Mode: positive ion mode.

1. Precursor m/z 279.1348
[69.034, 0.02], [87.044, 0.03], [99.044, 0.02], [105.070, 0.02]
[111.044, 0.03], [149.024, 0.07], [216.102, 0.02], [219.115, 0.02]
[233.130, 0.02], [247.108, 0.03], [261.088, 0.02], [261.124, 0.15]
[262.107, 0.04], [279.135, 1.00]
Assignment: Likely formula C14H18N2O4 ([M+H]+, ion C14H19N2O4+). A better scan would help confirm this. tR 2.2 min.
Fragment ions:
69.034 C4H5O+
87.044 C4H7O2+
99.044 C5H7O2+
105.070 C8H9+
111.044 C6H7O2+
149.024 C8H5O3+
216.102 C13H14NO2+ (loss of CH5NO2)
247.108 C13H15N2O3+ (loss of CH4O)
261.124 C14H17N2O3+ (loss of H2O)
262.107 C14H16NO4+ (loss of NH3)
279.135 C14H19N2O4+ precursor

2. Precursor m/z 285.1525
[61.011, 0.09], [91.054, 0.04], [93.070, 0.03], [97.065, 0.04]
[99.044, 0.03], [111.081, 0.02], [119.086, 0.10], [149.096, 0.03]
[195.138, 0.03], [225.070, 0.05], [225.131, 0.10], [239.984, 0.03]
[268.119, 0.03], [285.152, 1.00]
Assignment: Best ion formula, uncertain: C15H25O3S+. tR 3.4 min.
Fragment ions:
61.011 C2H5S+
91.054 C7H7+
93.070 C7H9+
97.065 C6H9O+
99.044 C5H7O2+
111.081 C7H11O+
119.086 C9H11+
149.096 C10H13O+
195.138 C12H19O2+ (loss of C3H6OS)
225.131 C13H21OS+ (loss of C2H4O2)
285.152 C15H25O3S+ precursor

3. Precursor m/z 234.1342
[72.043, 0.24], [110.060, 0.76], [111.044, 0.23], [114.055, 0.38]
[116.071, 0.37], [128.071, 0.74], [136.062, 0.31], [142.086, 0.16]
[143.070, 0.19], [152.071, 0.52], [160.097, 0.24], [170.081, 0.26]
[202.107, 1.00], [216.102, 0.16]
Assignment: Tentatively N-(4-hydroxy-5,6-dimethoxy-2-methyloxan-3-yl)acetamide, COC1OC(C)C(NC(C)=O)C(O)C1OC or a related isomer (C10H19NO5, [M+H]+). Likely class: Organooxygen compounds. tR 2.6 min.
Fragment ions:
110.060 C6H8NO+
111.044 C6H7O2+
114.055 C5H8NO2+
116.071 C5H10NO2+
128.071 C6H10NO2+
142.086 C7H12NO2+ (loss of C3H8O3)
143.070 C7H11O3+ (loss of C3H9NO2)
152.071 C8H10NO2+ (loss of C2H10O3)
160.097 C7H14NO3+ (loss of C3H6O2)
170.081 C8H12NO3+ (loss of C2H8O2)
202.107 C9H16NO4+ (loss of CH4O)

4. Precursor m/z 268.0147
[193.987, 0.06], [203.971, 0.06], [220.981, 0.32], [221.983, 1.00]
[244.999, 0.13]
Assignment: Likely inorganic or metal-containing ion. tR 0.6 min.

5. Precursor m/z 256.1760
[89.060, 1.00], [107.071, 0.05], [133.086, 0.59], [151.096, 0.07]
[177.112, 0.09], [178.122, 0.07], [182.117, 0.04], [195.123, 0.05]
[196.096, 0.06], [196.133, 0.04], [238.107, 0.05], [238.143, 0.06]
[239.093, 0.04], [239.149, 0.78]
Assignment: [M+NH4]+ of C10H22O6, probably pentaethylene glycol, OCCOCCOCCOCCOCCO. Likely class: Organooxygen compounds. tR 2.5 min.
Fragment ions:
89.060 C4H9O2+ (*CCOCCO)
107.071 C4H11O3+ (*OCCOCCO)
133.086 C6H13O3+ (*CCOCCOCCO)
151.096 C6H15O4+ (*OCCOCCOCCO)
177.112 C8H17O4+ (*CCOCCOCCOCCO)
195.123 C8H19O5+ (*OCCOCCOCCOCCO)
239.149 C10H23O6+ (loss of NH3)
Candidates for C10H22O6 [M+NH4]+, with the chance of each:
0.89 pentaethylene glycol, OCCOCCOCCOCCOCCO
0.11 none of these

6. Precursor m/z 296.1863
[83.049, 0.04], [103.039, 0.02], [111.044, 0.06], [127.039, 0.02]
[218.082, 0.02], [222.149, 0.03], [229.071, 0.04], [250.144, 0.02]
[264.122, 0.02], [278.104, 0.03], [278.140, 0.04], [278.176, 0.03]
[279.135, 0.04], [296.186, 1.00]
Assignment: Best ion formula, uncertain: C16H26NO4+. tR 2.9 min.

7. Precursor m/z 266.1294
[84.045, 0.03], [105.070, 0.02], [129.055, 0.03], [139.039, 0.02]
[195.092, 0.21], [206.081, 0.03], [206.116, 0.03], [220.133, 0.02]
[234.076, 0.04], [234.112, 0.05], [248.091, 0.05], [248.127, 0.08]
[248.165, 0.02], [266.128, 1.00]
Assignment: By mass alone: 105.070 C8H9+, 84.045 C4H6NO+. tR 3.5 min.

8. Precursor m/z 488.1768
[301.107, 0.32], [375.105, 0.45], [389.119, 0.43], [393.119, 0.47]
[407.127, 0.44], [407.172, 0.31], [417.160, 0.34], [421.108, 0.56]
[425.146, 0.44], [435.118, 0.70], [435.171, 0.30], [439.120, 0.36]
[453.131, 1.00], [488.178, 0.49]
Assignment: Composition C21H30NO12+; not identified further. tR 3.8 min.

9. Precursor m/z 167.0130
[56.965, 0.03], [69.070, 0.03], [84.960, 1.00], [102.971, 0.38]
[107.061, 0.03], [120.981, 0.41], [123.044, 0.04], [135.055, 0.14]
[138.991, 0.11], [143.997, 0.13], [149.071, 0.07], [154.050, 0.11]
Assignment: Likely calcium adduct ion: CaC5H7N2O2+. tR 1.9 min.

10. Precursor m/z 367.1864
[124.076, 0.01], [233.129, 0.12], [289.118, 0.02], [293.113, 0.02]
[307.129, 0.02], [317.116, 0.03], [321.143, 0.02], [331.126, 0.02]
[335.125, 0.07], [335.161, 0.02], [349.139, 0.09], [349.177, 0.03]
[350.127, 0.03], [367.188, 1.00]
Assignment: Best ion formula, uncertain: C18H27N2O6+. tR 3.3 min.

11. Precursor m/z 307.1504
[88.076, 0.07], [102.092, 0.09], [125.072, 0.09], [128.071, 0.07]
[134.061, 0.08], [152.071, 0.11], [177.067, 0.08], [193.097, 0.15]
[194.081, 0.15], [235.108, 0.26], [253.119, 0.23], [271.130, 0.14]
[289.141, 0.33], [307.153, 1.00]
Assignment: Precursor loses 2 H2O to 271.130, 3 H2O to 253.119. tR 1.0 min.

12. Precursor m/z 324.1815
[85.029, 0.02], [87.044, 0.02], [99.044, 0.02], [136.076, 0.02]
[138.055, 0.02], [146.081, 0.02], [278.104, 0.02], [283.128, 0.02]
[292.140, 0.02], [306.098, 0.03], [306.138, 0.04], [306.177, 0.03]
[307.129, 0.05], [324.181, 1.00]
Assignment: By mass alone: 146.081 C6H12NO3+, 138.055 C7H8NO2+, 136.076 C8H10NO+, 99.044 C5H7O2+, 87.044 C4H7O2+, 85.029 C4H5O2+. tR 2.1 min.

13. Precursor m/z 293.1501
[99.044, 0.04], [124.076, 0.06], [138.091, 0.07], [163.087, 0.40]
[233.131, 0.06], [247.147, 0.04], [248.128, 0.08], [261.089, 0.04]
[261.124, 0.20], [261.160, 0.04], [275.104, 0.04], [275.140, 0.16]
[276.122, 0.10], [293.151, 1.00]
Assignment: Likely formula C15H20N2O4 ([M+H]+, ion C15H21N2O4+). tR 3.5 min.
Fragment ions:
99.044 C5H7O2+
124.076 C7H10NO+
138.091 C8H12NO+
163.087 C9H11N2O+
248.128 C14H18NO3+ (loss of CH3NO)
261.124 C14H17N2O3+ (loss of CH4O)
275.140 C15H19N2O3+ (loss of H2O)
276.122 C15H18NO4+ (loss of NH3)
293.151 C15H21N2O4+ precursor

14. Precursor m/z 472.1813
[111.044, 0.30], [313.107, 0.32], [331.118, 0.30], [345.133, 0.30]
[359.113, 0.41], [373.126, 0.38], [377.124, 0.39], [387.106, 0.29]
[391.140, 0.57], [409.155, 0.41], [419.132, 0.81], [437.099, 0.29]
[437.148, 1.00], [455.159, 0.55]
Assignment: Likely formula C21H26O11 ([M+NH4]+, ion C21H30NO11+). tR 3.5 min.
Fragment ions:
111.044 C6H7O2+
313.107 C18H17O5+
331.118 C18H19O6+
345.133 C19H21O6+
359.113 C19H19O7+
377.124 C19H21O8+ (loss of C2H9NO3)
391.140 C20H23O8+ (loss of CH7NO3)

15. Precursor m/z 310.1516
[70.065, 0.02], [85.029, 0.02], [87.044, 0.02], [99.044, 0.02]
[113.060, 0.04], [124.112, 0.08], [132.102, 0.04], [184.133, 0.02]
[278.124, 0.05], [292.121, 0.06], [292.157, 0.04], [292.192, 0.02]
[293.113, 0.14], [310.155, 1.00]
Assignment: Likely metal adduct ion. tR 2.1 min.

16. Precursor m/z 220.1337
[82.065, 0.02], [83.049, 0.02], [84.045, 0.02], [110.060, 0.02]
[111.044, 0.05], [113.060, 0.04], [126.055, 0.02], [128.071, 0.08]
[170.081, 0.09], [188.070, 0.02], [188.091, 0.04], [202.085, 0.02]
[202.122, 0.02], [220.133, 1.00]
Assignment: Likely formula C13H17NO2 ([M+H]+, ion C13H18NO2+). tR 2.3 min.
Fragment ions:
82.065 C5H8N+
83.049 C5H7O+
84.045 C4H6NO+
110.060 C6H8NO+
111.044 C6H7O2+
113.060 C6H9O2+
126.055 C6H8NO2+ (loss of C7H10)
128.071 C6H10NO2+ (loss of C7H8)
202.122 C13H16NO+ (loss of H2O)
220.133 C13H18NO2+ precursor

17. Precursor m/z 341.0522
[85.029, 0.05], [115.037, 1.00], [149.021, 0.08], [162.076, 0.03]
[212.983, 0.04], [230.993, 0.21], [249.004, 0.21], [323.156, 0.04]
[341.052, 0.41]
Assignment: Tentatively O=S(=O)(O)CC1OC(OCC(O)CO)C(O)C(O)C1O or a related isomer (C9H18O10S, [M+Na]+). Likely class: Glycerolipids. tR 0.7 min.
Fragment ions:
85.029 C4H5O2+
115.037 C3H8NaO3+
249.004 C6H10NaO7S+ (loss of C3H8O3)
341.052 C9H18NaO10S+ precursor
Candidates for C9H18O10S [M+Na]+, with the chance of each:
0.68 O=S(=O)(O)CC1OC(OCC(O)CO)C(O)C(O)C1O
0.13 O=S(=O)(O)CC1OC(OC(CO)CO)C(O)C(O)C1O
0.19 none of these

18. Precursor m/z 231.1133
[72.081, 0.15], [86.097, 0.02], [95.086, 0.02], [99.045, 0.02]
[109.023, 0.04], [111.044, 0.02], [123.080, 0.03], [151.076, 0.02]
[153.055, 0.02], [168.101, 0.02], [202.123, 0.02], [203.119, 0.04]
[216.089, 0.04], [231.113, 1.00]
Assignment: Likely formula C13H14N2O2 ([M+H]+, ion C13H15N2O2+). tR 2.6 min.
Fragment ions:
72.081 C4H10N+
95.086 C7H11+
99.045 C5H7O2+
111.044 C6H7O2+
151.076 C9H11O2+ (loss of C4H4N2)
203.119 C12H15N2O+ (loss of CO)
216.089 C12H12N2O2+•
231.113 C13H15N2O2+ precursor

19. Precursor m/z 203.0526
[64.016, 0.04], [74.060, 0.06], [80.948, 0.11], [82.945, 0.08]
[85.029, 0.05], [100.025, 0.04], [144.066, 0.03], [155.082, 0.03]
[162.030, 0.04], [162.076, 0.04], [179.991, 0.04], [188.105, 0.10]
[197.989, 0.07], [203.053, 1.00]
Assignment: Unknown. tR 0.7 min.

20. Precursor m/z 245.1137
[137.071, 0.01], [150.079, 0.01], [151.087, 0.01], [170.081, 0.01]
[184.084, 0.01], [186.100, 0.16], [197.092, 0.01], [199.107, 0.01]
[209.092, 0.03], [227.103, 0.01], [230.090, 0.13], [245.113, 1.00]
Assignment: [M+H]+ of C10H16N2O5, probably Palythine, COC1=C(NCC(=O)O)CC(O)(CO)CC1=N. Likely class: Carboxylic acids and derivatives. tR 0.7 min.
Fragment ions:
137.071 C7H9N2O+
151.087 C8H11N2O+ (loss of C2H6O4)
197.092 C9H13N2O3+ (loss of CH4O2)
199.107 C9H15N2O3+ (loss of CH2O2)
209.092 C10H13N2O3+ (loss of 2 H2O)
227.103 C10H15N2O4+ (loss of H2O)
230.090 C9H14N2O5+•
245.113 C10H17N2O5+ precursor
Candidates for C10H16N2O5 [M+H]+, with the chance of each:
0.79 Palythine, COC1=C(NCC(=O)O)CC(O)(CO)CC1=N
0.21 none of these

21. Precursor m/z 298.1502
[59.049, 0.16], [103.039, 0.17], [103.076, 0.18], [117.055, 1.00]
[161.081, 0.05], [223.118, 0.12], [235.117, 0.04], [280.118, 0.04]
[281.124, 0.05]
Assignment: [M+NH4]+ of C11H20O8; best candidate, uncertain: COC(=O)COCCOCCOCCOCC(=O)O. Likely class: Carboxylic acids and derivatives. tR 3.2 min.
Fragment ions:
59.049 C3H7O+
103.039 C4H7O3+
103.076 C5H11O2+
117.055 C5H9O3+
161.081 C7H13O4+
223.118 C9H19O6+ (loss of C2H5NO2)
235.117 C10H19O6+ (loss of CH5NO2)
Candidates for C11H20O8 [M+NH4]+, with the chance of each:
0.56 COC(=O)COCCOCCOCCOCC(=O)O
0.44 none of these

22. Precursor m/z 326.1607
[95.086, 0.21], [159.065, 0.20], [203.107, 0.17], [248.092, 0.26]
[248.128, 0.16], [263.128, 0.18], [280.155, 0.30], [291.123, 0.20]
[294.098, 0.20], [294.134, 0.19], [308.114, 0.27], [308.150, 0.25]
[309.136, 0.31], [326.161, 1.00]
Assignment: Composition C16H24NO6+; not identified further. tR 3.8 min.
Fragment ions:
95.086 C7H11+
159.065 C7H11O4+
203.107 C13H15O2+
248.092 C13H14NO4+ (loss of C3H10O2)
248.128 C14H18NO3+ (loss of C2H6O3)
263.128 C15H19O4+ (loss of CH5NO2)
280.155 C15H22NO4+ (loss of CH2O2)
291.123 C16H19O5+ (loss of H2O + NH3)
294.134 C15H20NO5+ (loss of CH4O)
308.150 C16H22NO5+ (loss of H2O)
326.161 C16H24NO6+ precursor

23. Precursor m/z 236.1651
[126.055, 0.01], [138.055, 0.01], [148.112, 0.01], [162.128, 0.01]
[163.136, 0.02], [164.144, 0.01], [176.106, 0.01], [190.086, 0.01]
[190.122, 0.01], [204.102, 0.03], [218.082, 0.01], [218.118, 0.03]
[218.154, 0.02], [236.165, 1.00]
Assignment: Best ion formula, uncertain: C14H22NO2+. tR 2.8 min.
Fragment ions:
126.055 C6H8NO2+
138.055 C7H8NO2+ (loss of C7H14)
148.112 C10H14N+ (loss of C4H8O2)
162.128 C11H16N+ (loss of C3H6O2)
163.136 C11H17N+•
164.144 C11H18N+ (loss of C3H4O2)
176.106 C11H14NO+ (loss of C3H8O)
190.122 C12H16NO+ (loss of C2H6O)
218.154 C14H20NO+ (loss of H2O)
236.165 C14H22NO2+ precursor

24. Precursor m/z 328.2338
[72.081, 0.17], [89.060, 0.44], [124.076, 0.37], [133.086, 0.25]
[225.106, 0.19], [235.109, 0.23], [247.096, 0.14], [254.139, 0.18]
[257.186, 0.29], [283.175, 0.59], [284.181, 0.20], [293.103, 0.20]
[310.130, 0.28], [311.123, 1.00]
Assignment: Best ion formula, uncertain: C14H34NO7+. The call may need more than this one scan. tR 2.7 min.

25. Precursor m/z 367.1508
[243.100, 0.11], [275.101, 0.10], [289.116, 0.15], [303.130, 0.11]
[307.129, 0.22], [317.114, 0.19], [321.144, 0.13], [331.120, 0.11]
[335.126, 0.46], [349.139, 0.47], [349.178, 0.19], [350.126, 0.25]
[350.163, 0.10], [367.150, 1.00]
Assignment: Composition C17H23N2O7+; not identified further. A better scan would help confirm this. tR 3.4 min.

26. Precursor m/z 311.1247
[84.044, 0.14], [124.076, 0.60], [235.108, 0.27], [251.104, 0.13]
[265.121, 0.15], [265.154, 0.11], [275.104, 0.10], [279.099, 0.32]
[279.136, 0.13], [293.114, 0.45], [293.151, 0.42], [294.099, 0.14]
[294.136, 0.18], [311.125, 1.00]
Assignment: Precursor loses H2O to 293.114, CH4O to 279.099, 2 H2O to 275.104. By mass alone: 124.076 C7H10NO+, 84.044 C4H6NO+. tR 2.8 min.

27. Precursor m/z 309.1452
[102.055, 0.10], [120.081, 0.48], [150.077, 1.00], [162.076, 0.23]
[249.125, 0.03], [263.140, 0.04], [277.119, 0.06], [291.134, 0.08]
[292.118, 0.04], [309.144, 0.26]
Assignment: Best ion formula, uncertain: C15H21N2O5+. tR 3.3 min.

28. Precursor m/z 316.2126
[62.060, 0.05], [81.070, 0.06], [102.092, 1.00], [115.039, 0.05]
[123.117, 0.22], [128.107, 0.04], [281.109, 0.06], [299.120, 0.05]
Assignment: Likely formula C16H29NO5 ([M+H]+, ion C16H30NO5+). tR 3.0 min.
Fragment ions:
62.060 C2H8NO+
81.070 C6H9+
102.092 C5H12NO+
115.039 C5H7O3+
123.117 C9H15+

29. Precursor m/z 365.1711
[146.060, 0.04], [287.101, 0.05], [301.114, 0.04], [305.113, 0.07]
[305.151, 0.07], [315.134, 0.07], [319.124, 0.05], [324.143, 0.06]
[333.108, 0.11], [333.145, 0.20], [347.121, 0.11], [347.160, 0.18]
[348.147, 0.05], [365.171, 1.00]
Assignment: Precursor loses H2O to 347.160, CH4O to 333.145, C2H4O2 to 305.151. tR 3.5 min.

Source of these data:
Listed for the study as a whole: environmental samples, Synechococcus
Instrument: Q Exactive
Run details: material: marine DOM extract with 15 ug/mL algae extract added; method: positive mode, Q Exactive, MS2 DDA
Project: DOM LCMS Interlab Ring Trial - Lab 2
Accession: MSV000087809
